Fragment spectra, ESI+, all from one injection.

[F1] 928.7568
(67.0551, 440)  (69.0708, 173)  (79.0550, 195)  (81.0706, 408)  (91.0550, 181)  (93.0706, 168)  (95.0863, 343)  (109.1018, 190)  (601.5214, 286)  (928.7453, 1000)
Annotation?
Tentative composition C57H102NO8+. It comes off at 5.2 min.
Assigned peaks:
- 67.0551 C5H7+
- 69.0708 C5H9+
- 79.0550 C6H7+
- 81.0706 C6H9+
- 91.0550 C7H7+
- 93.0706 C7H9+
- 95.0863 C7H11+
- 109.1018 C8H13+
- 601.5214 C39H69O4+

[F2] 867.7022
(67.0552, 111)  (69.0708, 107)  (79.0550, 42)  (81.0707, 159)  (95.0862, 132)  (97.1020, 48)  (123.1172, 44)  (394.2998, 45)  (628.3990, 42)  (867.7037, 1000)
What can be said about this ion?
By mass alone: 123.1172 C9H15+, 97.1020 C7H13+, 95.0862 C7H11+, 81.0707 C6H9+, 79.0550 C6H7+, 69.0708 C5H9+, 67.0552 C5H7+. It comes off at 5.4 min.

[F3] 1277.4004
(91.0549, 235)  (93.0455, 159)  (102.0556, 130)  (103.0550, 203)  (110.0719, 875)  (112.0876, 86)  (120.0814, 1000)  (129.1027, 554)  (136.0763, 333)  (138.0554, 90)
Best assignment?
By mass alone: 136.0763 C8H10NO+, 120.0814 C8H10N+, 112.0876 C5H10N3+, 110.0719 C5H8N3+, 103.0550 C8H7+, 102.0556 C4H8NO2+, 93.0455 C5H5N2+, 91.0549 C7H7+. Often a marker: 136.0763 (tyrosine immonium), 120.0814 (phenylalanine immonium), 110.0719 (histidine immonium); isomers are possible. It comes off at 6.0 min.

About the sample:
Acquired on: Q Exactive Plus
Method: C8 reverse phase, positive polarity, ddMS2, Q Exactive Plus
Run type: blank
Study: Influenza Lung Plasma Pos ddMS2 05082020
